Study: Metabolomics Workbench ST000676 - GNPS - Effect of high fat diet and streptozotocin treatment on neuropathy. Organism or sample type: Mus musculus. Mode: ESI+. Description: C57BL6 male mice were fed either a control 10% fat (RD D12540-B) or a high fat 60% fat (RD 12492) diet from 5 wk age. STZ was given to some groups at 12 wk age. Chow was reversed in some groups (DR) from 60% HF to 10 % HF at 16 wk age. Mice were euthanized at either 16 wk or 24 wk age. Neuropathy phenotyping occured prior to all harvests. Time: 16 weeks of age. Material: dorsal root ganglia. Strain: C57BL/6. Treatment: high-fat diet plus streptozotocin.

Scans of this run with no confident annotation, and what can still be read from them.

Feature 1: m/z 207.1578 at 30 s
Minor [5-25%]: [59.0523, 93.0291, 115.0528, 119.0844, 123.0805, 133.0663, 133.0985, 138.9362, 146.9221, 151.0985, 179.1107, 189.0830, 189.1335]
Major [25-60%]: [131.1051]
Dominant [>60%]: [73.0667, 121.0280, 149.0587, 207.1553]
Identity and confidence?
No formula scored well. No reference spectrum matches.

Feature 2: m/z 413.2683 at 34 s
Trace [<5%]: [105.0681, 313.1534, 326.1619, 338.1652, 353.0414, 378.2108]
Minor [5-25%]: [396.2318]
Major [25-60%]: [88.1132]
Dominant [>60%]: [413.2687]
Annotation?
Tentative composition C24H38NaO4+. Another ion of the same compound would help confirm this.

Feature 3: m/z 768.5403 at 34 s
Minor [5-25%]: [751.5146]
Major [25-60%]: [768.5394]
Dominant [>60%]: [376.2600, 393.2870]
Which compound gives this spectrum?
Tentatively CC(C)(C)C(=O)Nc1cc(NC(=O)C(C)(C)C)cc(NC(=O)C(C)(C)C)c1 (C21H33N3O3, [2M+NH4]+). Another ion of the same compound would help confirm this.
Peak formulas, by exact mass: 376.2600 C21H34N3O3+; 751.5146 C42H67N6O6+ (NH3 lost); 768.5394 C42H70N7O6+ precursor

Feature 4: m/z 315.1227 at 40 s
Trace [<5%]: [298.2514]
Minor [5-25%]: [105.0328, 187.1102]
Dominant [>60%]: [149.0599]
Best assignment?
[M+H]+ of C18H18O5, probably Diethylene glycol dibenzoate, O=C(OCCOCCOC(=O)c1ccccc1)c1ccccc1.
Candidates for C18H18O5 [M+H]+, with the chance of each: Diethylene glycol dibenzoate, O=C(OCCOCCOC(=O)c1ccccc1)c1ccccc1 (89%); other (11%)
Peak formulas, by exact mass: 105.0328 C7H5O+ benzoyl; 149.0599 C9H9O2+ (piece *CCOC(=O)c1ccccc1)

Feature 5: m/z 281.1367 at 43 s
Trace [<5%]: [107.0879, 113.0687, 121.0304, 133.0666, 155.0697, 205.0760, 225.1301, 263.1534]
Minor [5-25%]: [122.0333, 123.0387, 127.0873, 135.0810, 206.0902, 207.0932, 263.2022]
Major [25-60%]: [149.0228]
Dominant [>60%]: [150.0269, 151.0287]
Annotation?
Small ions: 127.0873 C6H11N2O+. No formula scored well. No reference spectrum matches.

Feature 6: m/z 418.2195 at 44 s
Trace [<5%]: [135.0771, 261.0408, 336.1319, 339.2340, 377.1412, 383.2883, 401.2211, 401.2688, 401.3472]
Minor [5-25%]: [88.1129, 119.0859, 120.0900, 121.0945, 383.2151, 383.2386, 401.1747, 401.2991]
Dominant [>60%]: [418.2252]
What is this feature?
Small ions: 119.0859 C9H11+, 88.1129 C5H14N+. No formula scored well. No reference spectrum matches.

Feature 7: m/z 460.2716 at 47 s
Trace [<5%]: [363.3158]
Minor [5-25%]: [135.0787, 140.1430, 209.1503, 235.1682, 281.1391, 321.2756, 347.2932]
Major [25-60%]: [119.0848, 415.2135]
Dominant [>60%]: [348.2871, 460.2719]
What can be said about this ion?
Tentative composition C26H38NO6+. A better scan would help confirm this.

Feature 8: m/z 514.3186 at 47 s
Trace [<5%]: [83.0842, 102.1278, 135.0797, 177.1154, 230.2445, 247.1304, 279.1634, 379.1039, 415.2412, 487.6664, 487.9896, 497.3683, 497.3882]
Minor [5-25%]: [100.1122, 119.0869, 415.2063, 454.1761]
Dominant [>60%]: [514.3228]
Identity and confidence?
Small ions: 102.1278 C6H16N+, 100.1122 C6H14N+. No formula scored well. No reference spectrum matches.

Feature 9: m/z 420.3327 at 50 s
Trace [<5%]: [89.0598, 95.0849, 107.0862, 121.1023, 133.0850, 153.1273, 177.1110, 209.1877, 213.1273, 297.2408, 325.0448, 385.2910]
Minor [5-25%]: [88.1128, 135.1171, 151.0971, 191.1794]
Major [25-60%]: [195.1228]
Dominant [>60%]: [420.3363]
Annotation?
Candidate ion formulas, none certain: C22H46NO6+ (75% of fragment height). Under C22H46NO6+: main product ions: 213.1273 C15H17O+, 195.1228 C8H19O5+, 191.1794 C14H23+, 153.1273 C10H17O+, 151.0971 C6H15O4+, 135.1171 C10H15+, 107.0862 C8H11+, 95.0849 C7H11+. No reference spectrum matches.

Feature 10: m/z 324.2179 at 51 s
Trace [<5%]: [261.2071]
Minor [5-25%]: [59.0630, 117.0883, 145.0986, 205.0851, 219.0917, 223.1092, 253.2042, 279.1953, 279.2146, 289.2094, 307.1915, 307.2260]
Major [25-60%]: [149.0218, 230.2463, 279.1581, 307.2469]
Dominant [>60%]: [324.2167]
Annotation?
Tentative composition C18H30NO4+.

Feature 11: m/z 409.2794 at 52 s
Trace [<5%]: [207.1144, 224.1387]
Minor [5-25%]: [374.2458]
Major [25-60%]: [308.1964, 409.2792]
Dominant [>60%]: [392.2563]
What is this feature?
Tentative composition C21H37N4O4+.
Candidates for C21H33N3O4 [M+NH4]+, with the chance of each: CC(C)(C)C(=O)Nc1cc(NC(=O)C(C)(C)C)c(O)c(NC(=O)C(C)(C)C)c1 (in silico) (17%); other (83%)
Peak formulas, by exact mass: 308.1964 C16H26N3O3+; 392.2563 C21H34N3O4+ (NH3 lost); 409.2792 C21H37N4O4+ precursor

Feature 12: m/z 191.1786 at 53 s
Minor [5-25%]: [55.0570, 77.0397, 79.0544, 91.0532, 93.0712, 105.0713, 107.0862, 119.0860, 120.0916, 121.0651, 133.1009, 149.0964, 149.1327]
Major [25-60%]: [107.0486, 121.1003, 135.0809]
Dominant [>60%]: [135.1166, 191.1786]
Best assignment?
Small ions: 149.1327 C11H17+, 135.1166 C10H15+, 133.1009 C10H13+, 121.1003 C9H13+, 119.0860 C9H11+, 107.0862 C8H11+, 91.0532 C7H7+, 79.0544 C6H7+. Commonly read as 91.0532 (benzyl or tropylium), though other structures fit. No formula scored well. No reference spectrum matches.

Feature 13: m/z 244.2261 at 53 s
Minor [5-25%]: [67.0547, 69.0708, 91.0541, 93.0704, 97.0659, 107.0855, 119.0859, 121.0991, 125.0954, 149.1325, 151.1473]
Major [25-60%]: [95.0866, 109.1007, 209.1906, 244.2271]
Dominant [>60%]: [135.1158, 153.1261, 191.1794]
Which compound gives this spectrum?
Composition C14H30NO2+; not identified further.

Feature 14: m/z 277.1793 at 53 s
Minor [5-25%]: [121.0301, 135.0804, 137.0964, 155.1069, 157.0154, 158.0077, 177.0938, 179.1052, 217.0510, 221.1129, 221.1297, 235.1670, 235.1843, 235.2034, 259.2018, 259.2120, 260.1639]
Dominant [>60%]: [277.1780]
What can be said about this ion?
Tentative composition C17H25O3+. A better scan would help confirm this.

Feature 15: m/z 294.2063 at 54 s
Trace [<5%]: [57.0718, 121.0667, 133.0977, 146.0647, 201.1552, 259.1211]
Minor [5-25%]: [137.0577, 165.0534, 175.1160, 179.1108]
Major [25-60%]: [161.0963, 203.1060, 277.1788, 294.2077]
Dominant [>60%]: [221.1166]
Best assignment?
Composition C17H28NO3+; not identified further. A better scan would help confirm this.
Peak formulas, by exact mass: 161.0963 C11H13O+; 221.1166 C13H17O3+ (C4H11N lost); 277.1788 C17H25O3+ (NH3 lost); 294.2077 C17H28NO3+ precursor
